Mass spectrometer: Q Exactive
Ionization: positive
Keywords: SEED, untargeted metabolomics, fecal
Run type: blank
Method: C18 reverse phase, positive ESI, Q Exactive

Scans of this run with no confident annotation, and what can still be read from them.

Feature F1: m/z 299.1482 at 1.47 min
**Strong** 87.0443 [C4H7O2+],89.0596 [C4H9O2+],133.0861 [C6H13O3+],299.1461 [C13H24NaO6+ (precursor)]
**Weak** 100.0759,102.0917,103.1187,123.0817,123.1175 [C9H15+],177.1114 [C8H17O4+],232.9287,281.1349 [C13H22NaO5+ (loss of H2O)],283.1739
ID: Best ion formula, uncertain: C13H24NaO6+. A better scan would help confirm this.

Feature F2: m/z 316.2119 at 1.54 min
**Strong** 105.0336 [C7H5O+],116.1071 [C6H14NO+],149.0599 [C9H9O2+],150.0633,216.1234 [C10H18NO4+],316.2118 [C16H30NO5+ (precursor)]
**Weak** 76.0760,87.0442,123.1170 [C9H15+],159.0652,176.0917
ID: Ion C16H30NO5+, likely [M+H]+ of C16H29NO5; structure open. A better scan would help confirm this.
Candidates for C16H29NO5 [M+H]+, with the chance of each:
- COC(=O)CCC(=O)OCCN1C(C)(C)CC(O)CC1(C)C, p=0.40
- C=C(CC(=O)OC)OOCCN1C(C)(C)CC(O)CC1(C)C, p=0.05
- COC(=O)CCC(=O)OCCN1C(C)(C)CCC(O)C1(C)C, p=0.03
- other, p=0.52

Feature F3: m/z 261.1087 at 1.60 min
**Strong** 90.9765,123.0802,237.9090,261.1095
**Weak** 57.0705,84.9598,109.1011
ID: Composition C13H18NaO4+; not identified further. Another ion of the same compound would help confirm this.

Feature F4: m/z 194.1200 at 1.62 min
**Strong** 58.0656 [C3H8N+],59.0496 [C3H7O+],89.0598,133.0860,135.0441 [C8H7O2+ (loss of C3H9N)],135.0808 [C9H11O+ (loss of C2H5NO)],170.9733,194.1176 [C11H16NO2+ (precursor)]
**Weak** 81.0702 [C6H9+],87.0439 [C4H7O2+],93.0701 [C7H9+],105.0698 [C8H9+ (loss of C3H7NO2)],107.0496 [C7H7O+ (loss of C4H9NO)],107.0857 [C8H11+ (loss of C3H5NO2)],121.1011 [C9H13+ (loss of C2H3NO2)],133.0650 [C9H9O+ (loss of C2H7NO)],133.1017 [C10H13+ (loss of CH3NO2)],136.0478,141.9707,149.0596 [C9H9O2+ (loss of C2H7N)],149.0962 [C10H13O+ (loss of CH3NO)],161.0600
ID: Ion C11H16NO2+, likely [M+H]+ of C11H15NO2; structure open.

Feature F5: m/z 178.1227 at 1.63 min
**Strong** 58.0656 [C3H8N+],91.0543 [C7H7+ (loss of C4H9NO)],119.0492 [C8H7O+ (loss of C3H9N)],178.1227 [C11H16NO+ (precursor)]
**Weak** 55.9349,59.0496 [C3H7O+],59.0734,73.0288,88.9686,105.0336 [C7H5O+ (loss of C4H11N)],120.0525,125.9611,128.9507,133.1012,135.9458,146.9615,147.0442,149.0121,153.9561,155.9749,158.9613,160.0758
ID: Ion C11H16NO+, likely [M]+ of C11H16NO; structure open.
Candidates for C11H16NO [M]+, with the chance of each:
- trimethyl(phenacyl)azanium, C[N+](C)(C)CC(=O)c1ccccc1, p=0.53
- other, p=0.47

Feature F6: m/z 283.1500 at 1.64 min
**Strong** 89.0598 [C4H9O2+],133.0857 [C6H13O3+],283.1509 [C13H24NaO5+ (precursor)]
**Weak** 57.0701 [C4H9+],73.0287 [C3H5O2+],81.0699 [C6H9+],87.0440 [C4H7O2+],97.1012 [C7H13+],99.0438 [C5H7O2+],101.0602 [C5H9O2+],102.0915,107.0701 [C4H11O3+],123.1167 [C9H15+],125.0796,162.9933,163.0753 [C10H11O2+],183.1133,191.9210,239.1487,247.1335,257.3201,265.1406 [C13H22NaO4+ (loss of H2O)]
ID: Ion C13H24NaO5+, likely [M+Na]+ of C13H24O5; structure open. A better scan would help confirm this.

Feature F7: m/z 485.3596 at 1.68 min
**Strong** 102.0915 [C5H12NO+],485.3593 [C26H49N2O6+ (precursor)]
**Weak** 84.0810,90.9768,103.0946,123.1170 [C9H15+],140.0683,184.1698 [C11H22NO+],302.1961 [C15H28NO5+],338.8841,422.1775,463.1872,463.8844
ID: [M+H]+ of C26H48N2O6, probably CC1(C)CC(OC(=O)CCC(=O)OC2CC(C)(C)N(CCO)C(C)(C)C2)CC(C)(C)N1CCO. Class: Piperidines.
Candidates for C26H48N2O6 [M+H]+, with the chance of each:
- CC1(C)CC(OC(=O)CCC(=O)OC2CC(C)(C)N(CCO)C(C)(C)C2)CC(C)(C)N1CCO, p=0.71
- CCON1C(C)(C)CC(OC(=O)CCC(=O)OC2CC(C)(C)N(OCC)C(C)(C)C2)CC1(C)C, p=0.04
- other, p=0.25

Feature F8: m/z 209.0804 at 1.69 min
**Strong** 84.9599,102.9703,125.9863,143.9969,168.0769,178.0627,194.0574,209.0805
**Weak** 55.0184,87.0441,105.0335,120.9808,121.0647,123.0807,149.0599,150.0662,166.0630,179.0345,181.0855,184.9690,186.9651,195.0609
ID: Best ion formula, uncertain: C11H13O4+. A better scan would help confirm this. Some main peaks are unassigned, so the spectrum may be mixed.

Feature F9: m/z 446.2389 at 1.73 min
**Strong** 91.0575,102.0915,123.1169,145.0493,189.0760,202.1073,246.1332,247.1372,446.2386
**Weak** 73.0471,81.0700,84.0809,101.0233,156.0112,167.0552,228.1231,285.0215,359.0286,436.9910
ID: Candidate ion formulas, none certain: C21H36NO9+ (score 0.53, explains 72%). Under C21H36NO9+: peaks explained: 246.1332 C11H20NO5+, 228.1231 C11H18NO4+, 202.1073 C9H16NO4+, 189.0760 C8H13O5+, 167.0552 C5H11O6+, 145.0493 C6H9O4+, 123.1169 C9H15+, 101.0233 C4H5O3+, 81.0700 C6H9+. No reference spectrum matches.

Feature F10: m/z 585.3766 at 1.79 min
**Strong** 84.0810 [C5H10N+],102.0914 [C5H12NO+],123.1170 [C9H15+],202.1076 [C9H16NO4+],585.3751 [C30H53N2O9+ (precursor)]
**Weak** 52.9128,58.0657 [C3H8N+],81.0701 [C6H9+],139.0777,184.1702 [C11H22NO+],284.1845 [C15H26NO4+],303.6999,473.3798
ID: Best ion formula, uncertain: C30H53N2O9+.
Candidates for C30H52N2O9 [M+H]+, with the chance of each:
- CC1(C)CC(OC(=O)CCC(=O)OC2CC(C)(C)N(CCOC(=O)CCC(=O)O)C(C)(C)C2)CC(C)(C)N1CCO (in silico), p=0.10
- other, p=0.90

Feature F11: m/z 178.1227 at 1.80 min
**Strong** 58.0656 [C3H8N+],91.0543 [C7H7+ (loss of C4H9NO)],119.0492 [C8H7O+ (loss of C3H9N)],178.1227 [C11H16NO+ (precursor)]
**Weak** 55.9350,59.0735,73.0287,88.0217,88.9685,105.0336 [C7H5O+ (loss of C4H11N)],119.0854,120.0527,128.9508,133.1012 [C10H13+ (loss of CH3NO)],135.9457,146.9614,147.0437,149.0119,149.0233,153.9556,155.9747,161.0600
ID: Ion C11H16NO+, likely [M]+ of C11H16NO; structure open.
Candidates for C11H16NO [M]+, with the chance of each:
- trimethyl(phenacyl)azanium, C[N+](C)(C)CC(=O)c1ccccc1, p=0.52
- other, p=0.48

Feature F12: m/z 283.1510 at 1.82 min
**Strong** 143.0942,265.1414 [C13H22NaO4+ (loss of H2O)],283.1512 [C13H24NaO5+ (precursor)]
**Weak** 58.0655,73.0289 [C3H5O2+],81.0702 [C6H9+],84.0810,89.0599 [C4H9O2+],99.0441 [C5H7O2+],102.0913,109.0649 [C7H9O+],123.1165 [C9H15+],133.0859 [C6H13O3+],145.0500 [C6H9O4+],202.1078,205.1231 [C13H17O2+ (loss of H7NaO3)],215.0591,239.1497,243.1470,247.1317,261.0645,266.1445
ID: Best ion formula, uncertain: C13H24NaO5+. A better scan would help confirm this.

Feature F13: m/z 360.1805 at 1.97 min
**Strong** 105.0336 [C7H5O+],149.0602 [C9H9O2+],163.0755 [C10H11O2+],164.0788
**Weak** 123.0130,128.0450,137.0595 [C8H9O2+],181.0494 [C9H9O4+],189.0938
ID: Tentatively Di(propylene glycol) dibenzoate, CC(COCC(C)OC(=O)c1ccccc1)OC(=O)c1ccccc1 (C20H22O5, [M+NH4]+). Class: Benzene and substituted derivatives.
Candidates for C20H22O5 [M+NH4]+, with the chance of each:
- Di(propylene glycol) dibenzoate, CC(COCC(C)OC(=O)c1ccccc1)OC(=O)c1ccccc1, p=0.62
- 2-(2-benzoyloxypropoxy)propyl benzoate, CC(COC(=O)c1ccccc1)OCC(C)OC(=O)c1ccccc1, p=0.14
- 2-(1-benzoyloxypropan-2-yloxy)propyl benzoate, CC(COC(=O)c1ccccc1)OC(C)COC(=O)c1ccccc1, p=0.06
- 3-(3-benzoyloxypropoxy)propyl benzoate, O=C(OCCCOCCCOC(=O)c1ccccc1)c1ccccc1, p=0.04
- other, p=0.14

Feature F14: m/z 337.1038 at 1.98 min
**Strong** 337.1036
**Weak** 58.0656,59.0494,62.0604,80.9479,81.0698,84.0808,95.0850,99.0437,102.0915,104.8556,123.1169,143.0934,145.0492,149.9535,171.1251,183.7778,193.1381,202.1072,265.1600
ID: By mass alone: 123.1169 C9H15+, 95.0850 C7H11+, 84.0808 C5H10N+, 81.0698 C6H9+, 62.0604 C2H8NO+, 59.0494 C3H7O+, 58.0656 C3H8N+. Candidate ion formulas, none certain: C15H17N2O7+ (score 0.34, explains 80%). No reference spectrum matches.

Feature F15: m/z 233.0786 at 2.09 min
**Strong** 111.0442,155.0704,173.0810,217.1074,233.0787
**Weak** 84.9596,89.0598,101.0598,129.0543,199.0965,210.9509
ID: Composition C11H14NaO4+; not identified further. Another ion of the same compound would help confirm this.

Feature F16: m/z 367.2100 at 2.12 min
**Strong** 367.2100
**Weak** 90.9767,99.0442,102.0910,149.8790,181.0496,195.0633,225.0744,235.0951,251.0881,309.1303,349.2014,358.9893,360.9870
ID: Best ion formula, uncertain: C20H31O6+. A better scan would help confirm this.

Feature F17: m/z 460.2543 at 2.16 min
**Strong** 102.0914 [C5H12NO+],123.1169 [C9H15+],460.2545 [C22H38NO9+ (precursor)]
**Weak** 62.0605 [C2H8NO+],81.0701 [C6H9+],84.0809 [C5H10N+],103.0946,128.1070 [C7H14NO+],145.0494,159.0653,184.1697
ID: Best ion formula, uncertain: C22H38NO9+. A better scan would help confirm this.

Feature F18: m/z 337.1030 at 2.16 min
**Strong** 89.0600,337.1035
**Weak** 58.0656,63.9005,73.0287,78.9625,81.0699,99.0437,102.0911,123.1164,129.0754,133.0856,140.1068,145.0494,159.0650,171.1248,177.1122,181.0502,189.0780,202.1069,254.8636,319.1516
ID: Candidate ion formulas, none certain: C15H17N2O7+ (score 0.64, explains 86%). Top candidate: [M+H]+ of C15H16N2O7. Under C15H17N2O7+: fragments: 181.0502 C9H9O4+, 159.0650 C7H11O4+, 145.0494 C6H9O4+, 102.0911 C5H12NO+, 99.0437 C5H7O2+, 89.0600 C4H9O2+, 81.0699 C6H9+, 73.0287 C3H5O2+, 58.0656 C3H8N+. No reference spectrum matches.

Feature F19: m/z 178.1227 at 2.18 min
**Strong** 58.0656 [C3H8N+],91.0543 [C7H7+ (loss of C4H9NO)],119.0492 [C8H7O+ (loss of C3H9N)],178.1227 [C11H16NO+ (precursor)]
**Weak** 55.9349,59.0735,73.0287,88.0216,105.0336 [C7H5O+ (loss of C4H11N)],105.0699,120.0527,128.9509,133.1010,135.9454,146.9614,147.0440,149.0121,149.0236,155.9748,161.0597
ID: Ion C11H16NO+, likely [M]+ of C11H16NO; structure open.
Candidates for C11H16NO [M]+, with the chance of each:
- trimethyl(phenacyl)azanium, C[N+](C)(C)CC(=O)c1ccccc1, p=0.52
- other, p=0.48

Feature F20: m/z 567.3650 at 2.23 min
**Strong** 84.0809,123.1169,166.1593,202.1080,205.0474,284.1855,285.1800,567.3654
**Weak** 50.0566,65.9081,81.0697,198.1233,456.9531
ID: By mass alone: 166.1593 C11H20N+, 123.1169 C9H15+, 84.0809 C5H10N+, 81.0697 C6H9+. Formula: undetermined. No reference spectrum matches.

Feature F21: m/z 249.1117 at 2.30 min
**Strong** 124.0871,159.0806 [C11H11O+ (loss of C3H6O3)],161.0959 [C11H13O+ (loss of C3H4O3)],187.0753 [C12H11O2+ (loss of C2H6O2)],226.0453,249.1118 [C14H17O4+ (precursor)]
**Weak** 65.0112,84.9599,105.0335 [C7H5O+],115.9181,118.0775 [C9H10+•],125.0899,129.0697 [C10H9+],131.0852 [C10H11+],197.0114,204.0782 [C12H12O3+•]
ID: Composition C14H17O4+; not identified further. A better scan would help confirm this.

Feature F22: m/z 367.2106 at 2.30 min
**Strong** 367.2098 [C20H31O6+ (precursor)]
**Weak** 81.0703 [C6H9+],95.0493 [C6H7O+],97.0651 [C6H9O+],99.0441 [C5H7O2+],99.0805 [C6H11O+],102.0915,123.0805 [C8H11O+],124.9968,139.0755 [C8H11O2+],149.0602 [C9H9O2+],165.0906 [C10H13O2+],179.1067 [C11H15O2+],183.1011 [C10H15O3+],235.0954 [C13H15O4+],245.0690,251.0899,251.1251,279.0287,309.1674,349.1998 [C20H29O5+ (loss of H2O)]
ID: Ion C20H31O6+, likely [M+H]+ of C20H30O6; structure open. A better scan would help confirm this.
